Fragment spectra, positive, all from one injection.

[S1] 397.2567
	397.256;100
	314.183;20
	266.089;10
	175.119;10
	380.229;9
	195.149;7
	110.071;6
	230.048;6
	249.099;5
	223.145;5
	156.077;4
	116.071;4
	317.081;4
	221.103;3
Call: Tentative composition C18H33N6O4+. It comes off at 0.6 min.
Peaks:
  397.256 = C18H33N6O4+ precursor
  380.229 = C18H30N5O4+ (NH3 lost)
  314.183 = C13H24N5O4+ (C5H9N lost)
  223.145 = C12H19N2O2+
  221.103 = C10H13N4O2+
  195.149 = C11H19N2O+
  175.119 = C6H15N4O2+
  156.077 = C6H10N3O2+
  116.071 = C5H10NO2+
  110.071 = C5H8N3+

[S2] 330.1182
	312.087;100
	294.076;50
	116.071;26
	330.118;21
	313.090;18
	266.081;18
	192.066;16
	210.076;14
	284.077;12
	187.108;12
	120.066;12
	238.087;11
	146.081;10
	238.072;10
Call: Tentative composition C14H20NO8+. Much of the strong signal is not assigned to this ion. It comes off at 0.7 min.

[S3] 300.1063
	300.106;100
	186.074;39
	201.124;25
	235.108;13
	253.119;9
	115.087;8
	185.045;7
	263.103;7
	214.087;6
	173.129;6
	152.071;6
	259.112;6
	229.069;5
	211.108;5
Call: By mass alone: 152.071 C8H10NO2+, 115.087 C5H11N2O+. It comes off at 0.7 min.

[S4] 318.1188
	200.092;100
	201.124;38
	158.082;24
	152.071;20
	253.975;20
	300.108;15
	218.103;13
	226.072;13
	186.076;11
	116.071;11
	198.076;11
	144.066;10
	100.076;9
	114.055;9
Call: Ion C13H20NO8+, likely [M+H]+ of C13H19NO8; structure open. It comes off at 0.7 min.
Peaks:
  300.108 = C13H18NO7+ (H2O lost)
  226.072 = C10H12NO5+ (C3H8O3 lost)
  218.103 = C9H16NO5+
  200.092 = C9H14NO4+
  198.076 = C9H12NO4+
  186.076 = C8H12NO4+
  158.082 = C7H12NO3+
  152.071 = C8H10NO2+
  144.066 = C6H10NO3+
  116.071 = C5H10NO2+
  114.055 = C5H8NO2+
  100.076 = C5H10NO+

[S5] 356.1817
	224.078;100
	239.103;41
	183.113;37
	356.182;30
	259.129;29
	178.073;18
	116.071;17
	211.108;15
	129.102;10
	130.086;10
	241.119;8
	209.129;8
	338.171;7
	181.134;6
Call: Ion C16H26N3O6+, likely [M+H]+ of C16H25N3O6; structure open. It comes off at 0.7 min.
Peaks:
  356.182 = C16H26N3O6+ precursor
  338.171 = C16H24N3O5+ (H2O lost)
  259.129 = C11H19N2O5+ (C5H7NO lost)
  241.119 = C11H17N2O4+
  239.103 = C11H15N2O4+
  211.108 = C10H15N2O3+
  209.129 = C11H17N2O2+
  183.113 = C9H15N2O2+
  181.134 = C10H17N2O+
  130.086 = C6H12NO2+
  129.102 = C6H13N2O+
  116.071 = C5H10NO2+

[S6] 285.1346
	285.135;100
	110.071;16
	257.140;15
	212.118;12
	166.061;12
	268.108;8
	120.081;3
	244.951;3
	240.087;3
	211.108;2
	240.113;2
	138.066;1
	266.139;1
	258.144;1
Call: [M+H]+ of C15H16N4O2; a weak lead is CYCLO(-HIS-PHE), O=C1NC(Cc2cnc[nH]2)C(=O)NC1Cc1ccccc1 or something close to it. Class: Carboxylic acids and derivatives. It comes off at 0.8 min.
Peaks:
  285.135 = C15H17N4O2+ precursor
  268.108 = C15H14N3O2+ (NH3 lost)
  257.140 = C14H17N4O+ (CO lost)
  240.113 = C14H14N3O+ (CH3NO lost)
  212.118 = C13H14N3+ (C2H3NO2 lost)
  166.061 = C7H8N3O2+
  138.066 = C6H8N3O+
  120.081 = C8H10N+
  110.071 = C5H8N3+
Candidates, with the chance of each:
  CYCLO(-HIS-PHE), O=C1NC(Cc2cnc[nH]2)C(=O)NC1Cc1ccccc1 as [M+H]+ (0.64)
  Phe-his, NC(Cc1ccccc1)C(=O)NC(Cc1cnc[nH]1)C(=O)O as [M+H-H2O]+ (0.07)
  none of these (0.29)

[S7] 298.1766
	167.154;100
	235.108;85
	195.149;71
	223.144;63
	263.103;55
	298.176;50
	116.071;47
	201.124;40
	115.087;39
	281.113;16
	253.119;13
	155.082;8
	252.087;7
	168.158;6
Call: Tentative formulas, best first: C14H24N3O4+, score 0.37. Neutral losses: C2H7N to 253.119, C2H5NO2 to 223.144. By mass alone: 167.154 C10H19N2+, 155.082 C7H11N2O2+, 116.071 C5H10NO2+, 115.087 C5H11N2O+. It comes off at 0.8 min.

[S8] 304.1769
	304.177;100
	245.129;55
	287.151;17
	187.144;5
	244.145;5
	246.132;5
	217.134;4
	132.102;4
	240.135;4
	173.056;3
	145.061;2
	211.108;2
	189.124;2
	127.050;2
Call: [M+H]+ of C15H21N5O2; a weak lead is N=C(N)NCCCC1NC(=O)C(Cc2ccccc2)NC1=O or something close to it. It comes off at 0.9 min.
Peaks:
  304.177 = C15H22N5O2+ precursor
  287.151 = C15H19N4O2+ (NH3 lost)
  245.129 = C14H17N2O2+ (CH5N3 lost)
  244.145 = C14H18N3O+ (CH4N2O lost)
  217.134 = C13H17N2O+ (C2H5N3O lost)
  187.144 = C9H19N2O2+
  132.102 = C6H14NO2+
Candidates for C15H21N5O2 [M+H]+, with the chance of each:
  N=C(N)NCCCC1NC(=O)C(Cc2ccccc2)NC1=O (0.63)
  none of these (0.37)

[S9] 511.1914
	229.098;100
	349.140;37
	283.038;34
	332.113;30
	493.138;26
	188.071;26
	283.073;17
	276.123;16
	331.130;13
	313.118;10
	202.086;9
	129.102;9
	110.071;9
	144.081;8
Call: Ion C23H31N2O11+, likely [M+H]+ of C23H30N2O11; structure open. It comes off at 0.9 min.
Peaks:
  349.140 = C17H21N2O6+
  332.113 = C17H18NO6+
  331.130 = C17H19N2O5+
  313.118 = C17H17N2O4+
  276.123 = C15H18NO4+
  229.098 = C13H13N2O2+
  202.086 = C12H12NO2+
  188.071 = C11H10NO2+
  144.081 = C10H10N+
  129.102 = C6H13N2O+

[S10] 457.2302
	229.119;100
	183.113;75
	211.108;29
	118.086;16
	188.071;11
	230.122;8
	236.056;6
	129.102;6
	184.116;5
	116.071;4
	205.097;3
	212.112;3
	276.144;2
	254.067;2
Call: Tentative composition C20H33N4O8+. Class: Carboxylic acids and derivatives. It comes off at 1.0 min.
Peaks:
  236.056 = C11H10NO5+
  229.119 = C10H17N2O4+
  211.108 = C10H15N2O3+
  188.071 = C11H10NO2+
  183.113 = C9H15N2O2+
  129.102 = C6H13N2O+
  118.086 = C5H12NO2+

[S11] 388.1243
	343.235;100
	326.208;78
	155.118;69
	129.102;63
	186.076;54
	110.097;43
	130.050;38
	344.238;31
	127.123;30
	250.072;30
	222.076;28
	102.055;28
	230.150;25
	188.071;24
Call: Ion formula C16H22NO10+; adduct and structure open. This ion alone may not settle the call. Much of the strong signal is not assigned to this ion. It comes off at 1.0 min.

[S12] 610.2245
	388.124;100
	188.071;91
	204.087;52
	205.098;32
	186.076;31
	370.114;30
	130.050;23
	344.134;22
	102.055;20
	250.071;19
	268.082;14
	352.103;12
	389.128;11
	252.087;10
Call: Tentative formulas, best first: C27H36N3O13+, score 0.37. By mass alone: 130.050 C5H8NO3+, 102.055 C4H8NO2+. It comes off at 1.0 min.

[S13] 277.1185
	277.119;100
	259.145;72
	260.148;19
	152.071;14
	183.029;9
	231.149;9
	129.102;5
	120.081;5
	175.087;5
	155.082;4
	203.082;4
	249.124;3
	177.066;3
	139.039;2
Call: Ion formula C14H17N2O4+; adduct and structure open. It comes off at 1.0 min.

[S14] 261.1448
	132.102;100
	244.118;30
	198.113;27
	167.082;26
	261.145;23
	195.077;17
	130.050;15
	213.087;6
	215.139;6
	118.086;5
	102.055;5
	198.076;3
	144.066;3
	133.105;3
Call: [M+H]+ of C11H20N2O5; probably gamma-Glutamylleucine, CC(C)CC(NC(=O)CCC(N)C(=O)O)C(=O)O or a near isomer. It comes off at 1.0 min.
Peaks:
  261.145 = C11H21N2O5+ precursor
  244.118 = C11H18NO5+ (NH3 lost)
  215.139 = C10H19N2O3+ (CH2O2 lost)
  213.087 = C9H13N2O4+ (C2H8O lost)
  198.113 = C10H16NO3+ (CH5NO2 lost)
  195.077 = C9H11N2O3+ (C2H10O2 lost)
  167.082 = C8H11N2O2+ (C3H10O3 lost)
  132.102 = C6H14NO2+
  130.050 = C5H8NO3+
  118.086 = C5H12NO2+
  102.055 = C4H8NO2+
Candidates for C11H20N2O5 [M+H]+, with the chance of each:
  gamma-Glutamylleucine, CC(C)CC(NC(=O)CCC(N)C(=O)O)C(=O)O (0.28)
  gamma-Glu-Ile, CCC(C)C(NC(=O)CCC(N)C(=O)O)C(=O)O (0.09)
  none of these (0.63)

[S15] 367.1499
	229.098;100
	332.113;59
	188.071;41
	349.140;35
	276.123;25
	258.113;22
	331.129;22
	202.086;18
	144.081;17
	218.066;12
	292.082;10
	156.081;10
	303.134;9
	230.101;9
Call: [M+H]+ of C17H22N2O7; probably 1-beta-D-Glucopyranosyl-L-tryptophan, NC(Cc1cn(C2OC(CO)C(O)C(O)C2O)c2ccccc12)C(=O)O or a near isomer. It comes off at 1.0 min.
Peaks:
  349.140 = C17H21N2O6+ (H2O lost)
  332.113 = C17H18NO6+ (H2O + NH3 lost)
  331.129 = C17H19N2O5+ (2 H2O lost)
  303.134 = C16H19N2O4+ (CH2O2 + H2O lost)
  292.082 = C14H14NO6+ (C3H9NO lost)
  276.123 = C15H18NO4+ (C2H5NO3 lost)
  258.113 = C15H16NO3+
  229.098 = C13H13N2O2+
  218.066 = C8H12NO6+
  202.086 = C12H12NO2+
  188.071 = C11H10NO2+
  156.081 = C11H10N+
  144.081 = C10H10N+
Candidates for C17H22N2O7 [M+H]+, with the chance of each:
  Tryptophan 2-C-mannoside, NC(Cc1c(C2OC(CO)C(O)C(O)C2O)[nH]c2ccccc12)C(=O)O (0.30)
  1-beta-D-Glucopyranosyl-L-tryptophan, NC(Cc1cn(C2OC(CO)C(O)C(O)C2O)c2ccccc12)C(=O)O (0.22)
  O=C(O)C1Cc2c([nH]c3ccccc23)C(C(O)C(O)C(O)C(O)CO)N1 (0.03)
  none of these (0.45)

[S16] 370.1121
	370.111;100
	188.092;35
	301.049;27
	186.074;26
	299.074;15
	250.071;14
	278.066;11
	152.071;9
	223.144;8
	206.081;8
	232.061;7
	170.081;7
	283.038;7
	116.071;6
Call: By mass alone: 170.081 C8H12NO3+, 152.071 C8H10NO2+, 116.071 C5H10NO2+. It comes off at 1.0 min.

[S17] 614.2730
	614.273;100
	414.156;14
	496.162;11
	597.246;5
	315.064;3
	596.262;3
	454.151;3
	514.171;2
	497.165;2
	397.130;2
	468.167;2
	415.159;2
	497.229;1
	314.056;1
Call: Tentative formulas, best first: C31H40N3O10+, score 0.23. Neutral losses: NH3 to 597.246, H2O to 596.262. It comes off at 1.0 min.

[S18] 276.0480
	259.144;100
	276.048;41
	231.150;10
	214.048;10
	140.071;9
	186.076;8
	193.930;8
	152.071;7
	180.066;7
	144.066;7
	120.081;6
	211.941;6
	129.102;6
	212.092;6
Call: By mass alone: 152.071 C8H10NO2+, 140.071 C7H10NO2+, 120.081 C8H10N+. It comes off at 1.1 min.

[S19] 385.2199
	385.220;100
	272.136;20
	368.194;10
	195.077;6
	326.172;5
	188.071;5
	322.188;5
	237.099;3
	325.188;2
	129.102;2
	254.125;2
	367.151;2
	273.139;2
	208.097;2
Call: Neutral losses: NH3 to 368.194. By mass alone: 129.102 C6H13N2O+. It comes off at 1.1 min.

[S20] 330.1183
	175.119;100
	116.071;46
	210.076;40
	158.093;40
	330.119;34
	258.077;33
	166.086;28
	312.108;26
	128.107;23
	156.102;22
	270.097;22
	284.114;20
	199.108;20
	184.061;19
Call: Ion formula C14H20NO8+; adduct and structure open. It comes off at 1.1 min.
Peaks:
  330.119 = C14H20NO8+ precursor
  312.108 = C14H18NO7+ (H2O lost)
  284.114 = C13H18NO6+ (CH2O2 lost)
  270.097 = C12H16NO6+ (C2H4O2 lost)
  258.077 = C14H12NO4+ (H8O4 lost)
  210.076 = C10H12NO4+
  184.061 = C8H10NO4+
  166.086 = C9H12NO2+
  156.102 = C8H14NO2+
  128.107 = C7H14NO+
  116.071 = C5H10NO2+

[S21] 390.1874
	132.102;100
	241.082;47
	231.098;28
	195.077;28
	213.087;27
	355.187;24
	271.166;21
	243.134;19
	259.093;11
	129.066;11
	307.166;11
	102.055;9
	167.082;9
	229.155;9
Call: [M+H]+ of C16H27N3O8; a weak lead is Glu-Ile-Glu, CCC(C)C(NC(=O)C(N)CCC(=O)O)C(=O)NC(CCC(=O)O)C(=O)O or something close to it. It comes off at 1.2 min.
Peaks:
  271.166 = C13H23N2O4+
  259.093 = C10H15N2O6+
  243.134 = C11H19N2O4+
  241.082 = C10H13N2O5+
  231.098 = C9H15N2O5+
  229.155 = C11H21N2O3+
  213.087 = C9H13N2O4+
  195.077 = C9H11N2O3+
  167.082 = C8H11N2O2+
  132.102 = C6H14NO2+
  129.066 = C5H9N2O2+
  102.055 = C4H8NO2+

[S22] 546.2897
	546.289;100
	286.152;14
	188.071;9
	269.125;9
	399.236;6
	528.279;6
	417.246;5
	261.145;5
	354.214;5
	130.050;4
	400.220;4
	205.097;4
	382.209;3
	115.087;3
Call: Neutral losses: H2O to 528.279, C5H7NO3 to 417.246. By mass alone: 130.050 C5H8NO3+, 115.087 C5H11N2O+. It comes off at 1.2 min.

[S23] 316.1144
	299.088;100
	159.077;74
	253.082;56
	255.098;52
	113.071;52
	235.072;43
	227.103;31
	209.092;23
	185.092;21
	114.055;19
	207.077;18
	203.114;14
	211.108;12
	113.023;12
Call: Ion C12H18N3O7+, likely [M+H]+ of C12H17N3O7; structure open. Class: Carboxylic acids and derivatives. It comes off at 1.3 min.
Peaks:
  299.088 = C12H15N2O7+ (NH3 lost)
  255.098 = C11H15N2O5+ (CH3NO2 lost)
  253.082 = C11H13N2O5+ (CH5NO2 lost)
  235.072 = C11H11N2O4+ (CH7NO3 lost)
  227.103 = C10H15N2O4+ (C2H3NO3 lost)
  211.108 = C10H15N2O3+
  209.092 = C10H13N2O3+
  207.077 = C10H11N2O3+
  185.092 = C8H13N2O3+
  159.077 = C6H11N2O3+
  114.055 = C5H8NO2+
  113.071 = C5H9N2O+
  113.023 = C5H5O3+

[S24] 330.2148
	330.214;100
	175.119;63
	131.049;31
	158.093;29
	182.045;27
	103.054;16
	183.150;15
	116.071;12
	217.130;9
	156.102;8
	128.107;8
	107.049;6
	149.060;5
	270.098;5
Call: Ion C14H28N5O4+, likely [M+H]+ of C14H27N5O4; structure open. This scan alone may not settle the call. It comes off at 1.3 min.
Peaks:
  330.214 = C14H28N5O4+ precursor
  217.130 = C8H17N4O3+
  183.150 = C10H19N2O+
  175.119 = C6H15N4O2+
  158.093 = C6H12N3O2+
  156.102 = C8H14NO2+
  149.060 = C9H9O2+
  131.049 = C9H7O+
  128.107 = C7H14NO+
  116.071 = C5H10NO2+
  107.049 = C7H7O+
  103.054 = C8H7+

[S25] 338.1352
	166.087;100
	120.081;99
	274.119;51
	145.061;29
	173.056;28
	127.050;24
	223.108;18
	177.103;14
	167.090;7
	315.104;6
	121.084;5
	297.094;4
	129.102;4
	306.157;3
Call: [M+H]+ of C15H19N3O6; a weak lead is Asp-Gly-Phe, NC(CC(=O)O)C(=O)NCC(=O)NC(Cc1ccccc1)C(=O)O or something close to it. It comes off at 1.3 min.
Peaks:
  274.119 = C14H16N3O3+ (CH2O2 + H2O lost)
  223.108 = C11H15N2O3+
  177.103 = C10H13N2O+
  173.056 = C6H9N2O4+
  166.087 = C9H12NO2+
  145.061 = C5H9N2O3+
  127.050 = C5H7N2O2+
  120.081 = C8H10N+
Candidates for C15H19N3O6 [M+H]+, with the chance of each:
  Asp-Gly-Phe, NC(CC(=O)O)C(=O)NCC(=O)NC(Cc1ccccc1)C(=O)O (0.64)
  none of these (0.36)

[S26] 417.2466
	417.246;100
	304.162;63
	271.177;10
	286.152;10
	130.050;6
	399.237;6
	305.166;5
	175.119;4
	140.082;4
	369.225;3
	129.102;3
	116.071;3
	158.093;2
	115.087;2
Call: Tentative composition C17H33N6O6+. It comes off at 1.3 min.
Peaks:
  417.246 = C17H33N6O6+ precursor
  399.237 = C17H31N6O5+ (H2O lost)
  369.225 = C16H29N6O4+ (CH4O2 lost)
  304.162 = C11H22N5O5+
  286.152 = C11H20N5O4+
  271.177 = C12H23N4O3+
  175.119 = C6H15N4O2+
  140.082 = C6H10N3O+
  130.050 = C5H8NO3+
  129.102 = C6H13N2O+
  116.071 = C5H10NO2+

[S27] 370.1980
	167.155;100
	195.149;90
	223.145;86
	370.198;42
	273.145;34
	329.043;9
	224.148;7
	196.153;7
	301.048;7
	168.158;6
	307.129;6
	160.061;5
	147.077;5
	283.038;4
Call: Ion C17H28N3O6+, likely [M+H]+ of C17H27N3O6; structure open. It comes off at 1.4 min.
Peaks:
  370.198 = C17H28N3O6+ precursor
  307.129 = C15H19N2O5+ (C2H9NO lost)
  273.145 = C12H21N2O5+ (C5H7NO lost)
  223.145 = C12H19N2O2+
  195.149 = C11H19N2O+
  167.155 = C10H19N2+
  160.061 = C6H10NO4+
  147.077 = C5H11N2O3+

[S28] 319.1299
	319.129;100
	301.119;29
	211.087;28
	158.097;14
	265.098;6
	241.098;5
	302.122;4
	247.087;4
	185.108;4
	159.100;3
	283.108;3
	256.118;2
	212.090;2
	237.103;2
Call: Tentative composition C16H19N2O5+. It comes off at 1.4 min.
Peaks:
  319.129 = C16H19N2O5+ precursor
  301.119 = C16H17N2O4+ (H2O lost)
  283.108 = C16H15N2O3+ (2 H2O lost)
  265.098 = C16H13N2O2+ (3 H2O lost)
  247.087 = C16H11N2O+ (H8O4 lost)
  241.098 = C14H13N2O2+ (C2H6O3 lost)
  237.103 = C15H13N2O+ (CH6O4 lost)
  211.087 = C13H11N2O+
  185.108 = C12H13N2+
  158.097 = C11H12N+

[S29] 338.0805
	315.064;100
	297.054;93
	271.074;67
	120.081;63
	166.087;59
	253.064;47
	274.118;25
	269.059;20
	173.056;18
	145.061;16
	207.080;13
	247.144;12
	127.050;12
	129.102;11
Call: By mass alone: 173.056 C6H9N2O4+, 145.061 C5H9N2O3+, 129.102 C6H13N2O+, 127.050 C5H7N2O2+, 120.081 C8H10N+. Often a marker: 120.081 (phenylalanine immonium); isomers are possible. It comes off at 1.5 min.

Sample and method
Sample origin: Streptomyces sp. OK228
Acquired on: Q Exactive
Study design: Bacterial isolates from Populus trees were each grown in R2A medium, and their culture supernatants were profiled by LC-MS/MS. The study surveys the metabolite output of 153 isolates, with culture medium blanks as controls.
Run details: extract: methanol-water (1:1); strain: Streptomyces sp. OK228; medium: R2A; material: culture supernatant; method: C18 reverse phase, positive mode, Q Exactive
Study: Populus trees 153 microbial isolates
Repository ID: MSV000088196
